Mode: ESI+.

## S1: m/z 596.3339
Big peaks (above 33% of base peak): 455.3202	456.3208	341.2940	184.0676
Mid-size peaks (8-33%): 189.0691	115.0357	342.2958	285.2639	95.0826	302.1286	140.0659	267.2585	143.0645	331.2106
Best ion formula, uncertain: C31H51NO8P+. It comes off at 425 s.

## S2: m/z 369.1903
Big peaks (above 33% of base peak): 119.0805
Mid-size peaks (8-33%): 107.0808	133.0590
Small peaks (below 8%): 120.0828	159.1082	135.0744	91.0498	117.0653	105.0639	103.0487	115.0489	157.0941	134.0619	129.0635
Fragments with one fitting formula: 119.0805 C4H11N2O2+, 107.0808 C3H11N2O2+. Formula: undetermined. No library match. It comes off at 439 s.

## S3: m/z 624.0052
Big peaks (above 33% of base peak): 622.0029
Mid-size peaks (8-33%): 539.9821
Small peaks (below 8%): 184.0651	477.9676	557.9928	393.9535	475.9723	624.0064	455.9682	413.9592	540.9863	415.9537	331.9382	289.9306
Reads as inorganic or metal-containing ion. It comes off at 440 s.

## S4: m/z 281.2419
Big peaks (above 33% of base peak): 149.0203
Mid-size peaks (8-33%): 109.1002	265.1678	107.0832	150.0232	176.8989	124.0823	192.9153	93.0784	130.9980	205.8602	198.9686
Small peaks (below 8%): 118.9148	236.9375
Formula: undetermined. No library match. It comes off at 441 s.

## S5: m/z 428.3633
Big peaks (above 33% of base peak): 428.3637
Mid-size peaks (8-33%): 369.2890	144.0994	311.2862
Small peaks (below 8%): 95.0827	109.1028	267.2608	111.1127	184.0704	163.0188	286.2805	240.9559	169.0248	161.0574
Mass differences fit C3H9N to 369.2890. Formula: undetermined. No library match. It comes off at 457 s.

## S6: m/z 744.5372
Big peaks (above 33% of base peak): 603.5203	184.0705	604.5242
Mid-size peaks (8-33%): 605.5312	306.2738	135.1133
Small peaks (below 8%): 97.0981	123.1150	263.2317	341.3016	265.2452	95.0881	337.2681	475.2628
Candidate ion formulas, none certain: C42H75NNaO8+ (score 0.11, explains 73%). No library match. It comes off at 460 s.

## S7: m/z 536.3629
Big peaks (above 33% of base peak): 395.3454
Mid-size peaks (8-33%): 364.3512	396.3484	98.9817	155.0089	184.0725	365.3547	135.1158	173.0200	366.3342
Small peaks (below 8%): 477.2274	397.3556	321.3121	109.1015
Mass differences fit C2H8NO4P to 395.3454. Fragments with one fitting formula: 135.1158 C10H15+, 109.1015 C8H13+. Formula: undetermined. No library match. It comes off at 469 s.

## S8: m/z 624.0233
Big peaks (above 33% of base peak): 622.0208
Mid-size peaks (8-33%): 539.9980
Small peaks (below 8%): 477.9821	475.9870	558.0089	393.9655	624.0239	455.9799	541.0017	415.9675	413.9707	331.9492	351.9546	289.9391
Reads as inorganic or metal-containing ion. A better scan would help confirm this. It comes off at 469 s.

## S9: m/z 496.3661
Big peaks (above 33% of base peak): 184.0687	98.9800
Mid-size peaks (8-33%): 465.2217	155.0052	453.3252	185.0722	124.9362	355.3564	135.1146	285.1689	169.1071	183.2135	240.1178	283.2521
Fragments with one fitting formula: 169.1071 C7H13N4O+. Formula: undetermined. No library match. It comes off at 472 s.

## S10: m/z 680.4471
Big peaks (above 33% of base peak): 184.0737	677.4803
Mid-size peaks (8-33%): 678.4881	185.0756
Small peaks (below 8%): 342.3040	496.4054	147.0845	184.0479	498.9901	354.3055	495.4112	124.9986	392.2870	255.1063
Probably PS 28:0, C34H66NO10P, as [M+H]+. A better scan would help confirm this. It comes off at 476 s.
Peaks:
  124.9986: C2H6O4P+

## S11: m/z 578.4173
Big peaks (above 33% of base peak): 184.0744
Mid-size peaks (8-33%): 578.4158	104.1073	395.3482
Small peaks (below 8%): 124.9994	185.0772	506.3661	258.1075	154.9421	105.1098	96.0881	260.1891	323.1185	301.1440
Probably LPC 22:1, C30H60NO7P, as [M+H]+. It comes off at 478 s.
Peaks:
  104.1073: C5H14NO+
  124.9994: C2H6O4P+
  258.1075: C8H21NO6P+
  395.3482: C25H47O3+
  578.4158: C30H61NO7P+ precursor

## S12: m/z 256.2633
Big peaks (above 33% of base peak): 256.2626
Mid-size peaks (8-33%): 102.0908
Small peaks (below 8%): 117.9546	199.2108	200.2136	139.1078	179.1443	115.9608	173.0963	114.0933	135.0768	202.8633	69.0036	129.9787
Best ion formula, uncertain: C16H34NO+. It comes off at 479 s.

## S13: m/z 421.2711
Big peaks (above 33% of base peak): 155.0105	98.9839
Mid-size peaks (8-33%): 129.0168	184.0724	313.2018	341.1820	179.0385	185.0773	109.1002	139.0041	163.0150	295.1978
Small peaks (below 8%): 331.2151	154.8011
Best ion formula, uncertain: C21H42O6P+. It comes off at 479 s.
Candidates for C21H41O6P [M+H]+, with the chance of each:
  CPA(18:0/0:0), CCCCCCCCCCCCCCCCCC(=O)OCC1COP(=O)(O)O1: 0.20
  CCCCCCCC=CCCCCCCCCC1OCC(COP(=O)(O)O)O1: 0.12
  CCCCCCCCC=CCCCCCCCC1OCC(COP(=O)(O)O)O1: 0.08
  none of these: 0.60
Peaks:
  98.9839: H4O4P+
  109.1002: C8H13+
  155.0105: C3H8O5P+
  163.0150: C5H8O4P+

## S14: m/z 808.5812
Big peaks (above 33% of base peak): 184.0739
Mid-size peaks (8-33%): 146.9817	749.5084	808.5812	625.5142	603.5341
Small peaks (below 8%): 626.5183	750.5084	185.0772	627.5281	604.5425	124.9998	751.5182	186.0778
Best ion formula, uncertain: C44H84NNaO8P+. This ion alone may not settle the call. It comes off at 480 s.
Peaks:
  146.9817: C2H5NaO4P+
  603.5341: C39H71O4+
  749.5084: C41H75NaO8P+ (loss of C3H9N)
  808.5812: C44H84NNaO8P+ precursor

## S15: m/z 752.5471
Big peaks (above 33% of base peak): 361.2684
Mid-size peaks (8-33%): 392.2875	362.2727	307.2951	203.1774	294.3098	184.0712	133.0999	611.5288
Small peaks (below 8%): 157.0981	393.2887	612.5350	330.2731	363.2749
Fragments with one fitting formula: 133.0999 C10H13+. Formula: undetermined. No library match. It comes off at 483 s.

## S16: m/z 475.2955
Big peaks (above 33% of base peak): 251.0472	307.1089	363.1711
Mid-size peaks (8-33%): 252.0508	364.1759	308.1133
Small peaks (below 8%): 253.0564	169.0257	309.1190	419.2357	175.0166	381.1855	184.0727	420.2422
C28H44O4P+; most likely C28H43O4P as [M+H]+. No structure assigned. Class: Organic phosphoric acids and derivatives. It comes off at 485 s.
Candidates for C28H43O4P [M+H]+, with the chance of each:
  bis(2,4-ditert-butylphenyl) hydrogen phosphate, CC(C)(C)c1ccc(OP(=O)(O)Oc2ccc(C(C)(C)C)cc2C(C)(C)C)c(C(C)(C)C)c1: 0.52
  none of these: 0.48
Peaks:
  307.1089: C16H20O4P+
  363.1711: C20H28O4P+

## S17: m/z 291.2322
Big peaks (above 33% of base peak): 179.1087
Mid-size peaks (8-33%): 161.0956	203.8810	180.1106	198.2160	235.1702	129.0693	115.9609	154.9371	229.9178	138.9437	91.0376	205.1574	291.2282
The ion is C19H31O2+. A better scan would help confirm this. Some main peaks are unassigned, so the spectrum may be mixed. It comes off at 485 s.

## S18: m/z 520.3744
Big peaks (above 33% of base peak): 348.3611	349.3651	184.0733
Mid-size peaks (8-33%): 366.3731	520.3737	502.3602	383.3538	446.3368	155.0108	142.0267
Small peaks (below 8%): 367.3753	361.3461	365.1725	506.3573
Probably LPE O-22:2, C27H54NO6P, as [M+H]+. It comes off at 488 s.
Peaks:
  348.3611: C24H46N+
  361.3461: C25H45O+
  366.3731: C24H48NO+
  446.3368: C24H49NO4P+ (loss of C3H6O2)
  502.3602: C27H53NO5P+ (loss of H2O)
  506.3573: C26H53NO6P+ (loss of CH2)
  520.3737: C27H55NO6P+ precursor

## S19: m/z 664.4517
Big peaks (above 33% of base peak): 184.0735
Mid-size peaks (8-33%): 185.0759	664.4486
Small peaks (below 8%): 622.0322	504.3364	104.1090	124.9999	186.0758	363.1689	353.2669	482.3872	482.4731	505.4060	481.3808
Probably PC 26:1;O, C34H66NO9P, as [M+H]+. It comes off at 489 s.
Peaks:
  124.9999: C2H6O4P+
  664.4486: C34H67NO9P+ precursor

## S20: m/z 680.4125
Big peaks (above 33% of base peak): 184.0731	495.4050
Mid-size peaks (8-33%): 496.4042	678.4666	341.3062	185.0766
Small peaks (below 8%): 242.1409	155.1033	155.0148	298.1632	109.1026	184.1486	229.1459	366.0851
A weak lead: PS 27:1;O, C33H62NO11P, [M+H]+. It comes off at 490 s.
Peaks:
  298.1632: C15H24NO5+
  341.3062: C24H39N+•
  495.4050: C30H55O5+

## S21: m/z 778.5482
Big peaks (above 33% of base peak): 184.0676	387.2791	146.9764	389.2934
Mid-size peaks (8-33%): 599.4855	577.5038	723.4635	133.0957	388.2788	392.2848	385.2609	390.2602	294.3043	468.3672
Fragments with one fitting formula: 133.0957 C5H13N2O2+. Formula: undetermined. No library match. It comes off at 494 s.

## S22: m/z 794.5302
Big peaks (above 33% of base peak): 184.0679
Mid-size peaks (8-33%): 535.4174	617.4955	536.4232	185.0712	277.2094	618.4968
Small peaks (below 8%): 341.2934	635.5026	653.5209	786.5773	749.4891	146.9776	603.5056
Best ion formula, uncertain: C44H77NO9P+. It comes off at 498 s.

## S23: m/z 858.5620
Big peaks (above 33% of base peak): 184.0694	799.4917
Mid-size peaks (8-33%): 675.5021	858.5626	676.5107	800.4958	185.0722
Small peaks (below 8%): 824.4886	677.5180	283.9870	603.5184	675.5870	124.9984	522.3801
Best ion formula, uncertain: C47H82NNaO9P+. It comes off at 503 s.

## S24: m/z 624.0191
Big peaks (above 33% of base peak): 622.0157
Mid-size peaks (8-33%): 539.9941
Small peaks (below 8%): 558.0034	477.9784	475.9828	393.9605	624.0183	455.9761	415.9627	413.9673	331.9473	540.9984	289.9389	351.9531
Reads as inorganic or metal-containing ion. It comes off at 503 s.

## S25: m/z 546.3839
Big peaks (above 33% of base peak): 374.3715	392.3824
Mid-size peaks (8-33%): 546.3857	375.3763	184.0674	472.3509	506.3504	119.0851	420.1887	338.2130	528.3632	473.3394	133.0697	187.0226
Fragments with one fitting formula: 119.0851 C9H11+. Formula: undetermined. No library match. It comes off at 506 s.

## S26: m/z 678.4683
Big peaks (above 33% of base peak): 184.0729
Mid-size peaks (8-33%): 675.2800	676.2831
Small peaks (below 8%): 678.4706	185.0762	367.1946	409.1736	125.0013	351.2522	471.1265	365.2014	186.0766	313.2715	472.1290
Probably PC 27:1;O, C35H68NO9P, as [M+H]+. It comes off at 511 s.

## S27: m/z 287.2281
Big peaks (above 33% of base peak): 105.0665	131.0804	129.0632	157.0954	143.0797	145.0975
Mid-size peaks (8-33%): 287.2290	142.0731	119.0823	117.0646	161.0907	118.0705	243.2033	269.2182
Mass differences fit H2O to 269.2182. Formula: undetermined. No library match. It comes off at 516 s.

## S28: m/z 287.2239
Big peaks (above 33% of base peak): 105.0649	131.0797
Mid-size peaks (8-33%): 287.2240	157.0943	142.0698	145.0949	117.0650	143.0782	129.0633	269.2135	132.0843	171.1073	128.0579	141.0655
Mass differences fit H2O to 269.2135. Formula: undetermined. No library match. It comes off at 517 s.

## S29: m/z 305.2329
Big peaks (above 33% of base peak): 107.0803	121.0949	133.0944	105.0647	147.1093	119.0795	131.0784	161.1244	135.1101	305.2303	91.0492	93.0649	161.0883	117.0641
Fragments with one fitting formula: 105.0647 C3H9N2O2+. Formula: undetermined. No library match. It comes off at 518 s.

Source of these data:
Organism: Homo sapiens
Instrument: maXis
Material: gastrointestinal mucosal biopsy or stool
Method: organic extract, maXis
Title: Human dataset
Tags: Human, Gastrointestinal tract
Accession: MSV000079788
